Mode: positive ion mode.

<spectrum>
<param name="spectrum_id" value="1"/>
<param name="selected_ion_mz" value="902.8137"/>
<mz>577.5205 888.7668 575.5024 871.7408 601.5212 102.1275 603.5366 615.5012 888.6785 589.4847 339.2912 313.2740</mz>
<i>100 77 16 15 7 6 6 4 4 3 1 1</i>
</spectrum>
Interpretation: Ion formula probably C57H108NO6+. It comes off at 9.9 min.
Peak assignments: 575.5024 C37H67O4+; 577.5205 C37H69O4+; 601.5212 C39H69O4+; 603.5366 C39H71O4+

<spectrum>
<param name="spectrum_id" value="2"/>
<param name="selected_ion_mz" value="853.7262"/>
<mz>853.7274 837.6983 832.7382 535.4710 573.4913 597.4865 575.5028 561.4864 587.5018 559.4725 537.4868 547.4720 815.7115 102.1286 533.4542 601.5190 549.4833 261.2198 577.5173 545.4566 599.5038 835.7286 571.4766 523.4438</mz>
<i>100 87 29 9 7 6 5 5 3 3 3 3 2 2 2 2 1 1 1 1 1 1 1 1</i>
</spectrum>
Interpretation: Ion formula probably C55H97O6+. Another ion of the same compound would help confirm this. It comes off at 10.0 min.
Peak assignments: 535.4710 C34H63O4+; 561.4864 C36H65O4+; 575.5028 C37H67O4+; 597.4865 C39H65O4+; 837.6983 C54H93O6+; 853.7274 C55H97O6+ precursor

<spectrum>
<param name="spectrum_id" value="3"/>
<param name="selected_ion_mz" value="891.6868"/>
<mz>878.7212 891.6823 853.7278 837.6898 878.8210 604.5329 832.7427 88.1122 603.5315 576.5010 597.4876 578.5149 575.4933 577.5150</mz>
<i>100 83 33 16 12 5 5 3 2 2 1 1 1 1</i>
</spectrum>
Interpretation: Composition C55H96KO6+; not identified further. Another ion of the same compound would help confirm this. Some main peaks are unassigned, so the spectrum may be mixed. It comes off at 10.0 min.

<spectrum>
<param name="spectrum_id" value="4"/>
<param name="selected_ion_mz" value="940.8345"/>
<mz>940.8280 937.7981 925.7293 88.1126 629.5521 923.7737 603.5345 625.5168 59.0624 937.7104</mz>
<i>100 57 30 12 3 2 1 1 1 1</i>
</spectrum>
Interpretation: Ion formula probably C60H110NO6+. This scan alone may not settle the call. It comes off at 10.0 min.

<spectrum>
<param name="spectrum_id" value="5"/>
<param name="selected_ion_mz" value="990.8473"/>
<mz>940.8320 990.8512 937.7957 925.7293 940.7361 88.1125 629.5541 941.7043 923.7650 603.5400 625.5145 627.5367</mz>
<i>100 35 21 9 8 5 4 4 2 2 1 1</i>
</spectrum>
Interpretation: Ion formula probably C64H112NO6+. This scan alone may not settle the call. It comes off at 10.0 min.
Peak assignments: 937.7957 C64H105O4+; 940.8320 C60H110NO6+; 990.8512 C64H112NO6+ precursor

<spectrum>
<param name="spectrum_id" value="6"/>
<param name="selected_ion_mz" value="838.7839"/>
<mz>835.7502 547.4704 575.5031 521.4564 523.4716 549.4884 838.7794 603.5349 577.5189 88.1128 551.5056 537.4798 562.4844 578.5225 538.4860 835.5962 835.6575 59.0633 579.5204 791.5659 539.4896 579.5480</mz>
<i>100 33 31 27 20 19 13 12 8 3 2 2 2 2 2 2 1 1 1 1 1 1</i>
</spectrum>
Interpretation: Ion formula probably C52H104NO6+. Some main peaks are unassigned, so the spectrum may be mixed. It comes off at 10.1 min.

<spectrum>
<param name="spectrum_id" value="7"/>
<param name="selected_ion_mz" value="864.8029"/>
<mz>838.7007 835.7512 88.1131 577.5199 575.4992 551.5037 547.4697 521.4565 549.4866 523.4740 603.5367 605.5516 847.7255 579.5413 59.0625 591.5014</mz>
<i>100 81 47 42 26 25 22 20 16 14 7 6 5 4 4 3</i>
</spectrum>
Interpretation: Composition C54H106NO6+; not identified further. It comes off at 10.1 min.

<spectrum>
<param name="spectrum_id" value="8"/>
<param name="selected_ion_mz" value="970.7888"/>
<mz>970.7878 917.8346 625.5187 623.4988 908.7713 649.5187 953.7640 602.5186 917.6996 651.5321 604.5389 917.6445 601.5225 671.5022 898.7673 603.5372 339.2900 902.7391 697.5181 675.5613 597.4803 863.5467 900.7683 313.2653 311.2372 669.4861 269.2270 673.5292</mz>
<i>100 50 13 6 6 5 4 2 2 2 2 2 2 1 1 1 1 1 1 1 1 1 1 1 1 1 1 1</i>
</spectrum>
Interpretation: Ion formula probably C63H104NO6+. It comes off at 10.1 min.

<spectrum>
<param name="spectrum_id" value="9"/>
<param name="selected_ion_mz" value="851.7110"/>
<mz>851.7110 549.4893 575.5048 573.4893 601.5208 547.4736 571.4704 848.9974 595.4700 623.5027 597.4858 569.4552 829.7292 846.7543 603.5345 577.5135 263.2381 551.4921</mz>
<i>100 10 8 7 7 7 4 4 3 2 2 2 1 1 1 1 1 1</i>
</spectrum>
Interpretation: Ion formula probably C53H96NaO6+. It comes off at 10.1 min.
Peak assignments: 263.2381 C18H31O+; 547.4736 C35H63O4+; 549.4893 C35H65O4+; 573.4893 C37H65O4+; 575.5048 C37H67O4+; 577.5135 C35H70NaO4+; 595.4700 C37H64NaO4+; 601.5208 C39H69O4+; 623.5027 C39H68NaO4+; 851.7110 C53H96NaO6+ precursor

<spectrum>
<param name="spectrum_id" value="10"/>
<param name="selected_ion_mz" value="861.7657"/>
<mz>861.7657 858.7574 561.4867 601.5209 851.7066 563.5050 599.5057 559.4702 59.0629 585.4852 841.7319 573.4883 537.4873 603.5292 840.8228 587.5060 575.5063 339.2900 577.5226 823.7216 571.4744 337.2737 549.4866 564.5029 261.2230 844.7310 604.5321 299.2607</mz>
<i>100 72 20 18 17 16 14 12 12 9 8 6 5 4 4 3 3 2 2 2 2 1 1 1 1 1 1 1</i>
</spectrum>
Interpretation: Ion formula probably C53H101N2O6+. Another ion of the same compound would help confirm this. It comes off at 10.1 min.

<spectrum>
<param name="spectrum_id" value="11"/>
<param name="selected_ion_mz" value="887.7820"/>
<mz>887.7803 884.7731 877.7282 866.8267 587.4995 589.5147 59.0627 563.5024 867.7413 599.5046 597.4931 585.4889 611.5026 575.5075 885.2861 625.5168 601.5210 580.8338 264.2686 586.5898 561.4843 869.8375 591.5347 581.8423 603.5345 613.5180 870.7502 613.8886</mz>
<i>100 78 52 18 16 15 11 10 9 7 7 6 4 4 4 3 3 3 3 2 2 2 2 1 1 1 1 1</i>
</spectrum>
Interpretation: Composition C55H103N2O6+; not identified further. Another ion of the same compound would help confirm this. Some main peaks are unassigned, so the spectrum may be mixed. It comes off at 10.2 min.

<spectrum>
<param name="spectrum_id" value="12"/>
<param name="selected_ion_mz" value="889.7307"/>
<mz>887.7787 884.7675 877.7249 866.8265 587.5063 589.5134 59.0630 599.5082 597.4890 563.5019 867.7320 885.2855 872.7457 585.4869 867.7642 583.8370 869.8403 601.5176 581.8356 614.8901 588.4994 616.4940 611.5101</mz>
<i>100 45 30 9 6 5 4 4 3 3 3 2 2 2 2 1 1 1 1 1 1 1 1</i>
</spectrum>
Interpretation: Ion formula probably C58H97O6+. This scan alone may not settle the call. Some main peaks are unassigned, so the spectrum may be mixed. It comes off at 10.2 min.

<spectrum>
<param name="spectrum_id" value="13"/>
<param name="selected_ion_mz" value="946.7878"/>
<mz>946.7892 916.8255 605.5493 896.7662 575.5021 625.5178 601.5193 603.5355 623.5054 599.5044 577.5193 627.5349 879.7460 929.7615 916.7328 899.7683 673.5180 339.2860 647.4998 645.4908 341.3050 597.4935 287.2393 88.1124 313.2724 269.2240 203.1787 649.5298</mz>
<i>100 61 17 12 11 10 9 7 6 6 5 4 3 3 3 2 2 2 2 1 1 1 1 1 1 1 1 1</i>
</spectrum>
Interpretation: Composition C61H104NO6+; not identified further. Likely class: Glycerolipids. It comes off at 10.2 min.
Peak assignments: 575.5021 C37H67O4+; 577.5193 C37H69O4+; 599.5044 C39H67O4+; 601.5193 C39H69O4+; 603.5355 C39H71O4+; 605.5493 C39H73O4+; 623.5054 C41H67O4+; 625.5178 C41H69O4+; 627.5349 C41H71O4+; 879.7460 C57H99O6+; 896.7662 C57H102NO6+; 916.7328 C59H98NO6+; 929.7615 C61H101O6+; 946.7892 C61H104NO6+ precursor

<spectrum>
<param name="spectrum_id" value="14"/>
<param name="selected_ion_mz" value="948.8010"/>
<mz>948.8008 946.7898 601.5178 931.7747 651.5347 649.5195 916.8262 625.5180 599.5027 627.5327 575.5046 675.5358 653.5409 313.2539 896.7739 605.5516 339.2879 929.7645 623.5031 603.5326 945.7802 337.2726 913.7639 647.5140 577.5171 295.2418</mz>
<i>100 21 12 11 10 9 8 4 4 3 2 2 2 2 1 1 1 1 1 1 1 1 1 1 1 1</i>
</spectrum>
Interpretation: Composition C61H106NO6+; not identified further. Likely class: Glycerolipids. It comes off at 10.2 min.
Peak assignments: 313.2539 C22H33O+; 339.2879 C21H39O3+; 575.5046 C37H67O4+; 599.5027 C39H67O4+; 601.5178 C39H69O4+; 603.5326 C39H71O4+; 605.5516 C39H73O4+; 623.5031 C41H67O4+; 625.5180 C41H69O4+; 627.5327 C41H71O4+; 649.5195 C43H69O4+; 651.5347 C43H71O4+; 675.5358 C45H71O4+; 896.7739 C57H102NO6+; 931.7747 C61H103O6+; 948.8008 C61H106NO6+ precursor

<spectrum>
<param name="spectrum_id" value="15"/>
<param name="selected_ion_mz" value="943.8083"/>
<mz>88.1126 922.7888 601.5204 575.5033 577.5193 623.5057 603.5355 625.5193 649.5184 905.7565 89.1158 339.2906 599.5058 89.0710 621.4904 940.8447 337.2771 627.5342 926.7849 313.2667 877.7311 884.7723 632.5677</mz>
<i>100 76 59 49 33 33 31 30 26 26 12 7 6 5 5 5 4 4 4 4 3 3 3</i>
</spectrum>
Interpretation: By mass alone: 89.0710 C3H9N2O+, 88.1126 C5H14N+. It comes off at 10.2 min.

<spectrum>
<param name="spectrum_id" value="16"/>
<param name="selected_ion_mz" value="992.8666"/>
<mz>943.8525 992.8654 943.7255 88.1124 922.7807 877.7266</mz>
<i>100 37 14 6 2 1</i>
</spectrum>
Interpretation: Ion formula probably C64H114NO6+. It comes off at 10.2 min.

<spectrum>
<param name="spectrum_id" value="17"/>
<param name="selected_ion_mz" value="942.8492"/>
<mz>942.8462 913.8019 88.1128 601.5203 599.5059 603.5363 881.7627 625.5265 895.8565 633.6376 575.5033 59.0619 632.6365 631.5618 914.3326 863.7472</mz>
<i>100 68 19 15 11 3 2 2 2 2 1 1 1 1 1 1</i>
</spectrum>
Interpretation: Ion formula probably C60H112NO6+. This scan alone may not settle the call. It comes off at 10.2 min.

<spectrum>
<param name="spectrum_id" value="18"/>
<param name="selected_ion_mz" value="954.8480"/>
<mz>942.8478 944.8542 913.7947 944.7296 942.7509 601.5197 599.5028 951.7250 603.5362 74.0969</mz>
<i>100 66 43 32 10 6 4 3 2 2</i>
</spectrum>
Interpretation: Composition C61H112NO6+; not identified further. It comes off at 10.2 min.

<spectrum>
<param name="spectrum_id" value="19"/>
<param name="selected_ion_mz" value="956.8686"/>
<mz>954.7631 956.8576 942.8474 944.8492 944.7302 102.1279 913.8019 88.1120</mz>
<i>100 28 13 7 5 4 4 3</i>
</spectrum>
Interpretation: Ion formula probably C61H114NO6+. Some main peaks are unassigned, so the spectrum may be mixed. It comes off at 10.2 min.

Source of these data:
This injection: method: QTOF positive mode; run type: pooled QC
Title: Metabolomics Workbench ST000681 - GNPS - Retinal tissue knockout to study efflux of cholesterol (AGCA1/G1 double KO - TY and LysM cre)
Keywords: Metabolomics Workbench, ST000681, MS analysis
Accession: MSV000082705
